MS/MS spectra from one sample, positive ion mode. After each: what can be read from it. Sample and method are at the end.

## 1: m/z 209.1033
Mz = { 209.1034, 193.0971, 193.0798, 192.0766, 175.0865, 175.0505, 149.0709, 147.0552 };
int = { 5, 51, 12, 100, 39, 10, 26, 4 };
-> Likely formula C9H12N4O2 ([M+H]+, ion C9H13N4O2+). Confidence 0.72. tR 0.6 min.
Assigned peaks: 209.1034 = C9H13N4O2+ (precursor); 192.0766 = C9H10N3O2+ (loss of NH3); 149.0709 = C8H9N2O+ (loss of CH4N2O)
Possible structures for C9H12N4O2 [M+H]+ (probability): 0.41 [3-(carbamoylamino)-4-methylphenyl]urea, Cc1ccc(NC(N)=O)cc1NC(N)=O; 0.03 [3-(carbamoylamino)-2-methylphenyl]urea, Cc1c(NC(N)=O)cccc1NC(N)=O; 0.56 not listed

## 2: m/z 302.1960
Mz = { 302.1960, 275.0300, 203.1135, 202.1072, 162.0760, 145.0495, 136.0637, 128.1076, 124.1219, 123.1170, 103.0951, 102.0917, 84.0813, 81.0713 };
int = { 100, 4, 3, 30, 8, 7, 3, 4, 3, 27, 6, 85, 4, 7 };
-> Tentatively CC1(C)CC(OC(=O)CCC(=O)O)CC(C)(C)N1CCO or a related isomer (C15H27NO5, [M+H]+). Confidence 0.51. tR 0.6 min.
Assigned peaks: 302.1960 = C15H28NO5+ (precursor); 202.1072 = C9H16NO4+ (loss of C6H12O); 162.0760 = C6H12NO4+ (loss of C9H16O); 145.0495 = C6H9O4+ (loss of C9H19NO); 128.1076 = C7H14NO+ (loss of C8H14O4); 123.1170 = C9H15+ (loss of C6H13NO5); 102.0917 = C5H12NO+; 84.0813 = C5H10N+
Possible structures for C15H27NO5 [M+H]+ (probability): 0.30 CC1(C)CC(O)CC(C)(C)N1CCOC(=O)CCC(=O)O; 0.30 CC1(C)CC(OC(=O)CCC(=O)O)CC(C)(C)N1CCO; 0.40 not listed

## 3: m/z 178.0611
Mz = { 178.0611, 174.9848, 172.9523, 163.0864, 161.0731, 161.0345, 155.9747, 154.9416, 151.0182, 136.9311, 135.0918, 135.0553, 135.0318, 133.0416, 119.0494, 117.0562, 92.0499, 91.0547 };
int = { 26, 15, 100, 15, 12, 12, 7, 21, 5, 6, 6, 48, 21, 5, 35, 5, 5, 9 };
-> The ion is C8H8N3O2+. tR 0.6 min.

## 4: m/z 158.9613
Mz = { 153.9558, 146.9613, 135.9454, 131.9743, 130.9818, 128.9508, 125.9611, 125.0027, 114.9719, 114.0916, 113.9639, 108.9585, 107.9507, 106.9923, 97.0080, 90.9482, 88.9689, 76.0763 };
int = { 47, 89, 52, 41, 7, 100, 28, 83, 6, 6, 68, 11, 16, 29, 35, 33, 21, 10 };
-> Likely inorganic or metal-containing ion. Confidence 0.80. tR 0.6 min.

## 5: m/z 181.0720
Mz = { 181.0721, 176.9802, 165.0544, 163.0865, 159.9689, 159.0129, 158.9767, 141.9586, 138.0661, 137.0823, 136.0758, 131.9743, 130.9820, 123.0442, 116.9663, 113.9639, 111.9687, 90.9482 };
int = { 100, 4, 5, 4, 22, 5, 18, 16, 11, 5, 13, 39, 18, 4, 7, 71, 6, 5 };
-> Likely formula C7H8N4O2 ([M+H]+, ion C7H9N4O2+). Some main peaks are unassigned, so the spectrum may be mixed. tR 0.7 min.

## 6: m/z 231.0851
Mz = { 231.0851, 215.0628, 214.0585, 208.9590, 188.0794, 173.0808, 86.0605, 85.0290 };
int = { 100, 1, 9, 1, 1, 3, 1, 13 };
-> Likely formula C9H12N4O2 ([M+Na]+, ion C9H12N4NaO2+). This scan alone may not settle the call. Confidence 0.74. tR 0.7 min.
Assigned peaks: 231.0851 = C9H12N4NaO2+ (precursor); 214.0585 = C9H9N3NaO2+ (loss of NH3); 188.0794 = C8H11N3NaO+ (loss of HNCO); 173.0808 = C7H10N4Na+ (loss of C2H2O2); 86.0605 = C4H8NO+ (loss of C5H4N3NaO); 85.0290 = C4H5O2+ (loss of C5H7N4Na)

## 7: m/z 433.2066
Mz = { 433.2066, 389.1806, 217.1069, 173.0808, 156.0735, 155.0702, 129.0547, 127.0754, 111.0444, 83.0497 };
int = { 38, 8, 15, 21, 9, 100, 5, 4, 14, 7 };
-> Tentatively 1,4,7,14,17,20-hexaoxacyclohexacosane-8,13,21,26-tetrone, O=C1CCCCC(=O)OCCOCCOC(=O)CCCCC(=O)OCCOCCO1 (C20H32O10, [M+H]+). Class: Carboxylic acids and derivatives. Confidence 0.67. tR 0.7 min.
Assigned peaks: 433.2066 = C20H33O10+ (precursor); 389.1806 = C18H29O9+ (loss of C2H4O); 217.1069 = C10H17O5+; 173.0808 = C8H13O4+; 129.0547 = C6H9O3+; 127.0754 = C7H11O2+; 111.0444 = C6H7O2+; 83.0497 = C5H7O+
Possible structures for C20H32O10 [M+H]+ (probability): 0.67 1,4,7,14,17,20-hexaoxacyclohexacosane-8,13,21,26-tetrone, O=C1CCCCC(=O)OCCOCCOC(=O)CCCCC(=O)OCCOCCO1; 0.33 not listed

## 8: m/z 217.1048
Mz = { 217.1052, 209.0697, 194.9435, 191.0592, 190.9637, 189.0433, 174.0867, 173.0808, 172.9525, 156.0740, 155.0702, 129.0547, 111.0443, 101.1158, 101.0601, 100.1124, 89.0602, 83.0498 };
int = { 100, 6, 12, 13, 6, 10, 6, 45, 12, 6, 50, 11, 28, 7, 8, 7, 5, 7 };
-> Ion formula probably C9H14N4NaO+. This scan alone may not settle the call. tR 0.7 min.

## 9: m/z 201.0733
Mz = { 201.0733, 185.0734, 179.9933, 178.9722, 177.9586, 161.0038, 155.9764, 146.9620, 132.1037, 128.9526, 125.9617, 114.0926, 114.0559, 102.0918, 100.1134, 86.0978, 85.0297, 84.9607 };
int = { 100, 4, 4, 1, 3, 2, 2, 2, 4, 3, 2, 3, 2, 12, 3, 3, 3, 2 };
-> Unassigned. tR 0.7 min.

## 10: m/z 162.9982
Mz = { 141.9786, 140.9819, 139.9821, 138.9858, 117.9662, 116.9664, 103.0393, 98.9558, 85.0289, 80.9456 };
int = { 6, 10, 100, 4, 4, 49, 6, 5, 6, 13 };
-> Likely inorganic or metal-containing ion. Confidence 0.80. tR 0.7 min.

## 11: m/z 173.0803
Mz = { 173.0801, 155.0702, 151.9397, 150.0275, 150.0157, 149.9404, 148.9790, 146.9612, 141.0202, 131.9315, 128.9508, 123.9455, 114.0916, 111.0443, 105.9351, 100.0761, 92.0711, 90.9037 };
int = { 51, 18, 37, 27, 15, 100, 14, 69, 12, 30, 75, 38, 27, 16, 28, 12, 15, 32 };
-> Ion formula probably C8H13O4+. This scan alone may not settle the call. Some main peaks are unassigned, so the spectrum may be mixed. tR 0.7 min.

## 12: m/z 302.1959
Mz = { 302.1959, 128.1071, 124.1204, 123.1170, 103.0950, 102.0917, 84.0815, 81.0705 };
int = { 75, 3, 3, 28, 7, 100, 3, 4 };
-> Tentatively CC1(C)CC(OC(=O)CCC(=O)O)CC(C)(C)N1CCO (C15H27NO5, [M+H]+). Confidence 0.66. tR 0.7 min.
Assigned peaks: 302.1959 = C15H28NO5+ (precursor); 123.1170 = C9H15+ (loss of C6H13NO5); 102.0917 = C5H12NO+
Possible structures for C15H27NO5 [M+H]+ (probability): 0.66 CC1(C)CC(OC(=O)CCC(=O)O)CC(C)(C)N1CCO; 0.05 CC1(C)CC(O)CC(C)(C)N1CCOC(=O)CCC(=O)O; 0.04 CCON1C(C)(C)CC(OC(=O)CCC(=O)O)CC1(C)C; 0.03 CC(O)N1C(C)(C)CC(OC(=O)CCC(=O)O)CC1(C)C; 0.22 not listed

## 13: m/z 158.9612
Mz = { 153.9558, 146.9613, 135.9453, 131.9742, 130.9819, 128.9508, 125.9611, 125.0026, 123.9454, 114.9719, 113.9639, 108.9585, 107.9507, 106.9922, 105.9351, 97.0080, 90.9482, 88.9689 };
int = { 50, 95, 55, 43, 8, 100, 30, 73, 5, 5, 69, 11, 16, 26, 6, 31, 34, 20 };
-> Likely inorganic or metal-containing ion. Confidence 0.80. tR 0.7 min.

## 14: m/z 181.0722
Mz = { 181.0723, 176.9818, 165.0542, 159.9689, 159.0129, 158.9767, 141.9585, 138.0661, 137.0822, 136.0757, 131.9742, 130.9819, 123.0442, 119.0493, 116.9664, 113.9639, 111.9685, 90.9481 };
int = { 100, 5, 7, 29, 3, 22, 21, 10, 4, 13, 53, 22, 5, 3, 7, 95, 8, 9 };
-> Likely formula C7H8N4O2 ([M+H]+, ion C7H9N4O2+). Some main peaks are unassigned, so the spectrum may be mixed. tR 0.8 min.

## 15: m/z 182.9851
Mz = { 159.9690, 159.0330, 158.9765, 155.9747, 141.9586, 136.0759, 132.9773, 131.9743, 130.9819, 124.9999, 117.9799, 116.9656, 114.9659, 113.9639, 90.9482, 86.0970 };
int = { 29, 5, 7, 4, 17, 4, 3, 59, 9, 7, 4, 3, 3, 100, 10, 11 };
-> Likely inorganic or metal-containing ion. Confidence 0.80. tR 0.8 min.

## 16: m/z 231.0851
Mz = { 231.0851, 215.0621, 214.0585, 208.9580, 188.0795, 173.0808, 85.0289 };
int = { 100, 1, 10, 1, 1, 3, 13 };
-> Likely formula C9H12N4O2 ([M+Na]+, ion C9H12N4NaO2+). This scan alone may not settle the call. Confidence 0.72. tR 0.8 min.
Assigned peaks: 231.0851 = C9H12N4NaO2+ (precursor); 214.0585 = C9H9N3NaO2+ (loss of NH3); 188.0795 = C8H11N3NaO+ (loss of HNCO); 173.0808 = C7H10N4Na+ (loss of C2H2O2); 85.0289 = C4H5O2+ (loss of C5H7N4Na)

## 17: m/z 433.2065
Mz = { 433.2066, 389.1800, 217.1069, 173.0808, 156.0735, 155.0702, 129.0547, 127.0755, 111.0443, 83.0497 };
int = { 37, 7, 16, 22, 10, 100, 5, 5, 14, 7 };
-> Tentatively 1,4,7,14,17,20-hexaoxacyclohexacosane-8,13,21,26-tetrone, O=C1CCCCC(=O)OCCOCCOC(=O)CCCCC(=O)OCCOCCO1 (C20H32O10, [M+H]+). Class: Carboxylic acids and derivatives. Confidence 0.67. tR 0.8 min.
Assigned peaks: 433.2066 = C20H33O10+ (precursor); 389.1800 = C18H29O9+ (loss of C2H4O); 217.1069 = C10H17O5+; 173.0808 = C8H13O4+; 129.0547 = C6H9O3+; 127.0755 = C7H11O2+; 111.0443 = C6H7O2+; 83.0497 = C5H7O+
Possible structures for C20H32O10 [M+H]+ (probability): 0.67 1,4,7,14,17,20-hexaoxacyclohexacosane-8,13,21,26-tetrone, O=C1CCCCC(=O)OCCOCCOC(=O)CCCCC(=O)OCCOCCO1; 0.33 not listed

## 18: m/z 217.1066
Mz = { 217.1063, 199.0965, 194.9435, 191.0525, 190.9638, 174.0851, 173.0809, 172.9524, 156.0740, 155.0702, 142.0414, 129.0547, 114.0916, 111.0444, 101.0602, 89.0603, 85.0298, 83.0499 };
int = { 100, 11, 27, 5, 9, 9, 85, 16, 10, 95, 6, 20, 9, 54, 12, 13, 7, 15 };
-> Tentatively Lactone G (AA-DEG), O=C1CCCCC(=O)OCCOCCO1 (C10H16O5, [M+H]+). Confidence 0.61. tR 0.8 min.
Assigned peaks: 217.1063 = C10H17O5+ (precursor); 199.0965 = C10H15O4+ (loss of H2O); 173.0809 = C8H13O4+ (loss of C2H4O); 129.0547 = C6H9O3+ (loss of C4H8O2); 111.0444 = C6H7O2+ (loss of C4H10O3); 101.0602 = C5H9O2+ (loss of C5H8O3); 89.0603 = C4H9O2+ (loss of C6H8O3); 83.0499 = C5H7O+ (loss of C5H10O4)
Possible structures for C10H16O5 [M+H]+ (probability): 0.61 Lactone G (AA-DEG), O=C1CCCCC(=O)OCCOCCO1; 0.39 not listed

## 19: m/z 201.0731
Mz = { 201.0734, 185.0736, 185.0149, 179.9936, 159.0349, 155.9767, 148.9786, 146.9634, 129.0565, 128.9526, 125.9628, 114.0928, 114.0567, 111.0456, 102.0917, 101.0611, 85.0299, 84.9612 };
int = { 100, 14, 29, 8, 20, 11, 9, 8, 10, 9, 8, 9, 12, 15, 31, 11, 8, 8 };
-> Ion formula probably C7H14NaO5+. This spectrum alone may not be enough to confirm it. Some main peaks are unassigned, so the spectrum may be mixed. tR 0.8 min.

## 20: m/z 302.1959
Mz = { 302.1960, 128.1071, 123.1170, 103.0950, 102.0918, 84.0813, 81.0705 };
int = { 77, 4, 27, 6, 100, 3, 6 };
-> Tentatively CC1(C)CC(OC(=O)CCC(=O)O)CC(C)(C)N1CCO (C15H27NO5, [M+H]+). Confidence 0.66. tR 0.8 min.
Assigned peaks: 302.1960 = C15H28NO5+ (precursor); 123.1170 = C9H15+ (loss of C6H13NO5); 102.0918 = C5H12NO+; 81.0705 = C6H9+
Possible structures for C15H27NO5 [M+H]+ (probability): 0.66 CC1(C)CC(OC(=O)CCC(=O)O)CC(C)(C)N1CCO; 0.05 CC1(C)CC(O)CC(C)(C)N1CCOC(=O)CCC(=O)O; 0.04 CCON1C(C)(C)CC(OC(=O)CCC(=O)O)CC1(C)C; 0.03 CC(O)N1C(C)(C)CC(OC(=O)CCC(=O)O)CC1(C)C; 0.22 not listed

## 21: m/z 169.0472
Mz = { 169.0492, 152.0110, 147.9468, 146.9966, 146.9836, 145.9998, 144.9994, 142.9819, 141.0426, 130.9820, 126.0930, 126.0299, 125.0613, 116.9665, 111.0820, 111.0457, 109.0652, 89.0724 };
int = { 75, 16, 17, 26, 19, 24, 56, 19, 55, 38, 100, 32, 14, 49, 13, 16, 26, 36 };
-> Not annotated. tR 0.8 min.

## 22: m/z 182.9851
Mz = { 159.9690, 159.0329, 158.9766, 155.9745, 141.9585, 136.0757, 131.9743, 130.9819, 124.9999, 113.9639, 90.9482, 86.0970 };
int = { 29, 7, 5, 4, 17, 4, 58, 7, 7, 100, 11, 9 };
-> Likely inorganic or metal-containing ion. Confidence 0.80. tR 0.9 min.

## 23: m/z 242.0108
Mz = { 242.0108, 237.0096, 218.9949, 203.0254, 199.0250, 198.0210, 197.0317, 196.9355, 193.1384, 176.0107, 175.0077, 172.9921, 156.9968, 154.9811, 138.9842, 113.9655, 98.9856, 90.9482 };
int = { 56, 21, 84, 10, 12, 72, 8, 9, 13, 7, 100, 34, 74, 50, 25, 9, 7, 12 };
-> Likely iron adduct ion: FeC8H12NO4+. Confidence 0.91. tR 0.9 min.

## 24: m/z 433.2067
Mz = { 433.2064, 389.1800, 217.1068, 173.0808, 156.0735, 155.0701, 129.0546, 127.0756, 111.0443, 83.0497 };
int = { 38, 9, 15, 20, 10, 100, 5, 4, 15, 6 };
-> Tentatively 1,4,7,14,17,20-hexaoxacyclohexacosane-8,13,21,26-tetrone, O=C1CCCCC(=O)OCCOCCOC(=O)CCCCC(=O)OCCOCCO1 (C20H32O10, [M+H]+). Class: Carboxylic acids and derivatives. Confidence 0.67. tR 0.9 min.
Assigned peaks: 433.2064 = C20H33O10+ (precursor); 389.1800 = C18H29O9+ (loss of C2H4O); 217.1068 = C10H17O5+; 173.0808 = C8H13O4+; 129.0546 = C6H9O3+; 111.0443 = C6H7O2+; 83.0497 = C5H7O+
Possible structures for C20H32O10 [M+H]+ (probability): 0.67 1,4,7,14,17,20-hexaoxacyclohexacosane-8,13,21,26-tetrone, O=C1CCCCC(=O)OCCOCCOC(=O)CCCCC(=O)OCCOCCO1; 0.33 not listed

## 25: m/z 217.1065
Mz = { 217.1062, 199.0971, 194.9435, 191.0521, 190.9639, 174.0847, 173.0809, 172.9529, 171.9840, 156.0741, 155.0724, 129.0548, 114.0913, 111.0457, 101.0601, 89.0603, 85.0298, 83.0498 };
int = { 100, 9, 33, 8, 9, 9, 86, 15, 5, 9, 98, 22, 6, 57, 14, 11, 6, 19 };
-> By mass alone: 101.0601 C5H9O2+, 89.0603 C4H9O2+, 83.0498 C5H7O+. tR 0.9 min.

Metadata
Source: Homo sapiens
MS platform: Q Exactive
Study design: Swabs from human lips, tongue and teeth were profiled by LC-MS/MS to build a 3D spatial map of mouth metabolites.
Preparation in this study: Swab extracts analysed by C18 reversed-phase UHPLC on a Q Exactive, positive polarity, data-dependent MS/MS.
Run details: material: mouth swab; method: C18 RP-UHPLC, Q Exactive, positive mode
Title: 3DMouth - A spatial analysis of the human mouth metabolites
